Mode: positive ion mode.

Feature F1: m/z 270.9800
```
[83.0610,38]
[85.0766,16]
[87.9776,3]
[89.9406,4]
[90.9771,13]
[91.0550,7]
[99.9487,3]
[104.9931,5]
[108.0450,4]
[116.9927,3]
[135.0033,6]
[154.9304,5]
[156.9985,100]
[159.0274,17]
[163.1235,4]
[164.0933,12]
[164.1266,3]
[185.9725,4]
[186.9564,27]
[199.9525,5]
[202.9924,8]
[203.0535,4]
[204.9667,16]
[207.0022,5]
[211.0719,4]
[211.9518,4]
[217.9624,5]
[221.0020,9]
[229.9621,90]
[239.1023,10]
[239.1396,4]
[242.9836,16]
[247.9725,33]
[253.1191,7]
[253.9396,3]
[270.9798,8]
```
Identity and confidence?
No annotation. RT = 47 s

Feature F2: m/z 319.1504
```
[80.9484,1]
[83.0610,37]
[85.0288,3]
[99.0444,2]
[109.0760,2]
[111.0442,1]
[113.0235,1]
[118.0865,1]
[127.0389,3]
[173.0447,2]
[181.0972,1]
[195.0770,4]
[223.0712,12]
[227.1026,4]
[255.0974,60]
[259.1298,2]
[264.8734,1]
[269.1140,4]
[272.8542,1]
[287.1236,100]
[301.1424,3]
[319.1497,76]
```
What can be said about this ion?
Losses from the precursor: CH4O to 287.1236. By mass alone: 83.0610 C4H7N2+. RT = 51 s

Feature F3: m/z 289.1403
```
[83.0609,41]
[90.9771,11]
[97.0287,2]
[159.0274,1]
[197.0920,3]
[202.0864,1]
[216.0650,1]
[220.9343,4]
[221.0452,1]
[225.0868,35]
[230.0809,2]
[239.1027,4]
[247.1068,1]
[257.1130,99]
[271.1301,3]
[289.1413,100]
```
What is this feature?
Losses from the precursor: CH4O to 257.1130. By mass alone: 83.0609 C4H7N2+. RT = 46 s

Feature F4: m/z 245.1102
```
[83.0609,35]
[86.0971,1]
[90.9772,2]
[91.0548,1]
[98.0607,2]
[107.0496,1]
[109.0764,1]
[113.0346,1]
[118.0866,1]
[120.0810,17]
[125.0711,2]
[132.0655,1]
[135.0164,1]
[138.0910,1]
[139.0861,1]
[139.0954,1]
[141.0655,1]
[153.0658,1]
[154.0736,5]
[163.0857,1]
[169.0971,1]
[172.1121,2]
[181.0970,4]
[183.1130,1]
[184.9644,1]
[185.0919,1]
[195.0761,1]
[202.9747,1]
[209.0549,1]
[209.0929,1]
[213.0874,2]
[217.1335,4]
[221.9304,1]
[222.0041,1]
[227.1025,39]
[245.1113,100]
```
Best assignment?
By mass alone: 120.0810 C8H10N+, 83.0609 C4H7N2+. Commonly read as 120.0810 (phenylalanine immonium), though other structures fit. RT = 48 s

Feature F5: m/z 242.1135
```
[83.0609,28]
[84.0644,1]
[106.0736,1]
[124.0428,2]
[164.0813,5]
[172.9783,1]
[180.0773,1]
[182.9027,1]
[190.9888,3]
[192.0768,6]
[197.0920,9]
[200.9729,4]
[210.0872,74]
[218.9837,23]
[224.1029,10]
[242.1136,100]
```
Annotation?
Likely formula C10H15N3O4 ([M+H]+, ion C10H16N3O4+). Confidence 0.76. RT = 43 s.
Peaks: 242.1136 precursor; 224.1029 C10H14N3O3+; 210.0872 C9H12N3O3+; 197.0920 C9H13N2O3+; 192.0768 C9H10N3O2+; 164.0813 C8H10N3O+; 83.0609 C4H7N2+

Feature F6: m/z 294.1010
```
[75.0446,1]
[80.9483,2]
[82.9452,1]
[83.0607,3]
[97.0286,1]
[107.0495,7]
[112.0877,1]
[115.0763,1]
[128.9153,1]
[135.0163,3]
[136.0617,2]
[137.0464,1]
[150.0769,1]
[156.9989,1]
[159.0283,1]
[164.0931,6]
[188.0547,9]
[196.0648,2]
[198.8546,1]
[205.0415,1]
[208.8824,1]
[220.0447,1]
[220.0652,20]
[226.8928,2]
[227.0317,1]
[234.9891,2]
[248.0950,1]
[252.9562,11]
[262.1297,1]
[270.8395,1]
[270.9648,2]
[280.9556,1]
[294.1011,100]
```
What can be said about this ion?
By mass alone: 107.0495 C7H7O+, 83.0607 C4H7N2+, 75.0446 C3H7O2+. RT = 53 s

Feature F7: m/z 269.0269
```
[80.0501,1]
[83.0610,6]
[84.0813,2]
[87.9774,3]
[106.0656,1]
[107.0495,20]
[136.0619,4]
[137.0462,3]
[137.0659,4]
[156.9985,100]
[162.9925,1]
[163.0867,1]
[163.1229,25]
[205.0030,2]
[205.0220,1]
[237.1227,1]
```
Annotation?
Unknown. RT = 48 s

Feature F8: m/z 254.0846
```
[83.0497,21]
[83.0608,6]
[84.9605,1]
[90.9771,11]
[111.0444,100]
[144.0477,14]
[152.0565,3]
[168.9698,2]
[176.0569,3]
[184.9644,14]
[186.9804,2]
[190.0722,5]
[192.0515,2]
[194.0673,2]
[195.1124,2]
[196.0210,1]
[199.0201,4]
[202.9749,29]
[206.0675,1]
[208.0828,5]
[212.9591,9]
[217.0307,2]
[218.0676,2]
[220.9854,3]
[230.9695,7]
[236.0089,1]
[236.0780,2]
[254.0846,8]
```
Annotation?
Likely formula C12H15NO3S ([M+H]+, ion C12H16NO3S+). Confidence 0.81. RT = 47 s.
Peaks: 254.0846 precursor; 144.0477 C6H10NOS+; 111.0444 C6H7O2+; 83.0497 C5H7O+
Candidates for C12H15NO3S [M+H]+, with the chance of each: OCc1ccc(CNCC(O)c2ccsc2)o1 (0.19); none of these (0.81)

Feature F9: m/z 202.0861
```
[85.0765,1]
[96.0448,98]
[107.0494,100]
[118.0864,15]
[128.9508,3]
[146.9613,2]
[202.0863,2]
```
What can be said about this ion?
Tentative composition C12H12NO2+. Confidence 0.83. RT = 46 s.
Peaks: 202.0863 precursor; 107.0494 C7H7O+; 96.0448 C5H6NO+
Candidates for C12H11NO2 [M+H]+, with the chance of each: 1-[(4-hydroxyphenyl)methyl]pyrrole-2-carbaldehyde, O=Cc1cccn1Cc1ccc(O)cc1 (0.06); 4-(pyridin-3-yloxymethyl)phenol, Oc1ccc(COc2cccnc2)cc1 (0.06); 1-[(4-hydroxyphenyl)methyl]pyridin-4-one, O=c1ccn(Cc2ccc(O)cc2)cc1 (0.03); none of these (0.85)

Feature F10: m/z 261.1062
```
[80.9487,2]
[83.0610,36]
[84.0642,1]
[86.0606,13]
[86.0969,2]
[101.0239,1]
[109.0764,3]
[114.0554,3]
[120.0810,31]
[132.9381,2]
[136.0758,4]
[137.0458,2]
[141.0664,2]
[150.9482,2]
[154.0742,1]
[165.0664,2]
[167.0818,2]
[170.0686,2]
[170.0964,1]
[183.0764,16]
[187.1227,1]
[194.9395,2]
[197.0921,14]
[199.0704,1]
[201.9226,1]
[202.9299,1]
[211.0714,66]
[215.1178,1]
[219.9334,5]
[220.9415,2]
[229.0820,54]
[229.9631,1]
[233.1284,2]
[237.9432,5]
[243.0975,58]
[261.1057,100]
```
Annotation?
By mass alone: 120.0810 C8H10N+, 109.0764 C6H9N2+, 86.0606 C4H8NO+, 83.0610 C4H7N2+. Commonly read as 120.0810 (phenylalanine immonium), though other structures fit. RT = 54 s

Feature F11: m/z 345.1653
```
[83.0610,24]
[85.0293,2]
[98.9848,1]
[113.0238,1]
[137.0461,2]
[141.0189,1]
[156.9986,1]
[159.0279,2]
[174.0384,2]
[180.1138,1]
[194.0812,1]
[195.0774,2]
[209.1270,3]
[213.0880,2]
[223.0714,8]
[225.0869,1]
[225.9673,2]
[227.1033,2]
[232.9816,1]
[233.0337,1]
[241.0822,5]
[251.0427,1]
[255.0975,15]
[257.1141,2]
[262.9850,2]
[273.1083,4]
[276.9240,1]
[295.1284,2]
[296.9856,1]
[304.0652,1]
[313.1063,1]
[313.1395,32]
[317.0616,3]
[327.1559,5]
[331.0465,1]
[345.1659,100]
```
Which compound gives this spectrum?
Tentative formulas, best first: C15H25N2O7+ 0.67. Top candidate: [M+H]+ of C15H24N2O7. If C15H25N2O7+: fragments: 327.1559 C15H23N2O6+, 313.1395 C14H21N2O6+, 295.1284 C14H19N2O5+, 273.1083 C11H17N2O6+, 257.1141 C11H17N2O5+, 255.0975 C11H15N2O5+, 241.0822 C10H13N2O5+, 227.1033 C10H15N2O4+, 213.0880 C9H13N2O4+, 195.0774 C9H11N2O3+, 159.0279 C6H7O5+, 85.0293 C4H5O2+, 83.0610 C4H7N2+. Losses from the precursor: H2O to 327.1559, CH4O to 313.1395. RT = 49 s

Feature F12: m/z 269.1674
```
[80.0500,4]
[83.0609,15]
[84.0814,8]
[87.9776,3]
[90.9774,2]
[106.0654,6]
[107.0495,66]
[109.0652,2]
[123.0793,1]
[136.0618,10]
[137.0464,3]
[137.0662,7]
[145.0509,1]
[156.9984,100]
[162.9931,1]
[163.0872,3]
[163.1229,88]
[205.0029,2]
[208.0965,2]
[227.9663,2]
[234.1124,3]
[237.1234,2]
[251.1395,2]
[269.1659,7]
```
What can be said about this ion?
By mass alone: 163.1229 C10H15N2+, 107.0495 C7H7O+, 106.0654 C7H8N+, 84.0814 C5H10N+, 83.0609 C4H7N2+. RT = 46 s

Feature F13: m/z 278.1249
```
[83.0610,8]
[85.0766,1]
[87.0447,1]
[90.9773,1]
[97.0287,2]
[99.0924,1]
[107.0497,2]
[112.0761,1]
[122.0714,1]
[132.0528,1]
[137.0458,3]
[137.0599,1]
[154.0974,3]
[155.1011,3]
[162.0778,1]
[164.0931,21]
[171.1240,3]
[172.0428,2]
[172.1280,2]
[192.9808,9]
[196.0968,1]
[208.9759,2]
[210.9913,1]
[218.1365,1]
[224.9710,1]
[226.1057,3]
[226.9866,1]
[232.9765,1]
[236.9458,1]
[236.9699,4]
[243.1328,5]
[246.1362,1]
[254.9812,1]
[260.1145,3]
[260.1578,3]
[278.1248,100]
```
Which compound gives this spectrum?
Losses from the precursor: H2O to 260.1145. By mass alone: 99.0924 C5H11N2+, 97.0287 C5H5O2+, 87.0447 C4H7O2+, 83.0610 C4H7N2+. RT = 50 s

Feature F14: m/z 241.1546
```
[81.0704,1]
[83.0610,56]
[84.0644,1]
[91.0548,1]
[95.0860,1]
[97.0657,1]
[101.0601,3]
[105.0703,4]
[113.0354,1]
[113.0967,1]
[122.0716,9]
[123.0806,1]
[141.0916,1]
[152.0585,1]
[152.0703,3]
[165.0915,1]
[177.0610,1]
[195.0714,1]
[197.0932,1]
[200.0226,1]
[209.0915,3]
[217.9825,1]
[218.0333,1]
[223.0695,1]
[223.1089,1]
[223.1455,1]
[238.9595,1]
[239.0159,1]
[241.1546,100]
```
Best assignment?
Likely formula C12H20N2O3 ([M+H]+, ion C12H21N2O3+). Confidence 0.75. RT = 52 s.
Peaks: 241.1546 precursor; 152.0703 C8H10NO2+; 105.0703 C8H9+; 101.0601 C5H9O2+; 83.0610 C4H7N2+

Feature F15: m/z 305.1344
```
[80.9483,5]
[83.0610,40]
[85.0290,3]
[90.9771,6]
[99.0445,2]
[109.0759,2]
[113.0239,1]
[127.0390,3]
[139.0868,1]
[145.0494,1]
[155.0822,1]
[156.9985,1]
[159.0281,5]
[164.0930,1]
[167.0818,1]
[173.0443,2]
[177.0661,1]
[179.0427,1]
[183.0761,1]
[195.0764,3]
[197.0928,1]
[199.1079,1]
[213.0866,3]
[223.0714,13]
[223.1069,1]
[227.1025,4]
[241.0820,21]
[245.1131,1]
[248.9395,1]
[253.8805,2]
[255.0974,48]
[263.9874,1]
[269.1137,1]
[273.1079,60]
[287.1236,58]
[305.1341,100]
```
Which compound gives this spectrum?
Likely formula C12H20N2O7 ([M+H]+, ion C12H21N2O7+). Confidence 0.78. RT = 47 s.
Peaks: 305.1341 precursor; 287.1236 C12H19N2O6+; 273.1079 C11H17N2O6+; 255.0974 C11H15N2O5+; 241.0820 C10H13N2O5+; 227.1025 C10H15N2O4+; 223.0714 C10H11N2O4+; 213.0866 C9H13N2O4+; 195.0764 C9H11N2O3+; 173.0443 C7H9O5+; 159.0281 C6H7O5+; 127.0390 C6H7O3+; 85.0290 C4H5O2+; 83.0610 C4H7N2+

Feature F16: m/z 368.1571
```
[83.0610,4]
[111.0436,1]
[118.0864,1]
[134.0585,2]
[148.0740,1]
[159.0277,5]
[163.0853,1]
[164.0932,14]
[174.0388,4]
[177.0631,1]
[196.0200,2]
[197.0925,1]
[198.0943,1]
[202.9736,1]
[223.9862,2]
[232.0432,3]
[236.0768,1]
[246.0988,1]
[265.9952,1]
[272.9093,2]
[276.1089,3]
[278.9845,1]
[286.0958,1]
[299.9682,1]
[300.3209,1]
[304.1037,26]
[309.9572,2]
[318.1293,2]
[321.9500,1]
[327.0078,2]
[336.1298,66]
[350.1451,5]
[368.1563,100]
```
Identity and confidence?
Tentative formulas, best first: C15H22N5O6+ 0.09. Losses from the precursor: CH4O to 336.1298. By mass alone: 83.0610 C4H7N2+. RT = 50 s

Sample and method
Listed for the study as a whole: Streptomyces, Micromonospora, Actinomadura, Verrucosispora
Mass spectrometer: Q Exactive
Run details: medium: medium A1; strain: PTE-031; material: bacterial culture crude extract; time: 7 days; extract: ethyl acetate; method: Q Exactive, C18, positive mode
Study: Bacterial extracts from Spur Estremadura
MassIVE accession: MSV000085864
